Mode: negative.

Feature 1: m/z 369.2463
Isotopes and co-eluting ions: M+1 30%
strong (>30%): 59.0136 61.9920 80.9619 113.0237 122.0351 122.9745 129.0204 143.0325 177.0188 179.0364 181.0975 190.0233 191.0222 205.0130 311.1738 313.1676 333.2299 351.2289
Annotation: Neutral losses: 2 H2O to 333.2299. Low-mass fragments fit 59.0136 C2H3O2-. No formula scored well. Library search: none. tR 1.8 min.

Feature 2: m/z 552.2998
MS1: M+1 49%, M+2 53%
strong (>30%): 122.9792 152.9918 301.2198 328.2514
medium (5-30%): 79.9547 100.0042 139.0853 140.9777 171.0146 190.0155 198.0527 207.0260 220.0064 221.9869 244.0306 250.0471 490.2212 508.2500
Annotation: Low-mass fragments fit 100.0042 C3H2NO3-. Formula candidates: C29H46NO7S- (68% of fragment height). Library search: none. tR 1.8 min.

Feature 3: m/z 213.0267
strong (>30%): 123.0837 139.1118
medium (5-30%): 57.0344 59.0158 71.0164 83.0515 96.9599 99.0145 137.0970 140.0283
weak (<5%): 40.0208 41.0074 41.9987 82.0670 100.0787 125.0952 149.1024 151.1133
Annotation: Low-mass fragments fit 59.0158 C2H3O2-, 57.0344 C3H5O-. No formula scored well. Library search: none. tR 1.8 min.

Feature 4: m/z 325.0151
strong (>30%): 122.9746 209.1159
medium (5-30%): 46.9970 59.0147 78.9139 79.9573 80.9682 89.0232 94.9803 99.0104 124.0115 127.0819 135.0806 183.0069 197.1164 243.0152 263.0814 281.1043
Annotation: Low-mass fragments fit 99.0104 C4H3O3-, 59.0147 C2H3O2-. No formula scored well. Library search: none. The spectrum may be mixed. tR 1.8 min.

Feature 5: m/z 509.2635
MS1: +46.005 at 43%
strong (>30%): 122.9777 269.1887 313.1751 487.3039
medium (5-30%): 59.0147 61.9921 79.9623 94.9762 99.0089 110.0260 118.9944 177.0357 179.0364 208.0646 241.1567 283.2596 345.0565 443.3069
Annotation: Low-mass fragments fit 110.0260 C5H4NO2-, 59.0147 C2H3O2-. No formula scored well. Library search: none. tR 1.8 min.

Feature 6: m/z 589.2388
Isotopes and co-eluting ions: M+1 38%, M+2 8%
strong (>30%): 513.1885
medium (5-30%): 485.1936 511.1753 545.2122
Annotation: Formula candidates: C29H37N2O11- (95% of fragment height). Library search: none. tR 1.8 min.

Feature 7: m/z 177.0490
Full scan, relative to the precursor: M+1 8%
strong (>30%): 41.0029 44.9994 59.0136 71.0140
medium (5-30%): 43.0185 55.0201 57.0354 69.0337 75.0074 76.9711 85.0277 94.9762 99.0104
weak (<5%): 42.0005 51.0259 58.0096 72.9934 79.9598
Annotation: No formula scored well. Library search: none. tR 1.9 min.

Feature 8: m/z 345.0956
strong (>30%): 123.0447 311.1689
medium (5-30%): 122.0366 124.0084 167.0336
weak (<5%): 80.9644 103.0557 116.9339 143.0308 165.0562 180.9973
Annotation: Best ion formula, uncertain: C18H17O7-. tR 1.9 min.

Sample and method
Source: Haliotis discus hannai
Acquired on: ABI Sciex 5600 TripleTOF
Run details: method: negative ion mode, HILIC; acclimation: 30 °C for 62 days; treatment: 31 °C acute heat for 3 hours; material: hepatopancreas; heat exposure: group H exposure to 31°C for 3hours; chromatography: HILIC; Acquity UPLC BEH Amide (100 x 2.1mm, 1.7µm)
Title: Metabolomics Adaptation of Juvenile Pacific Abalone Haliotis discus hannai to Heat Stress
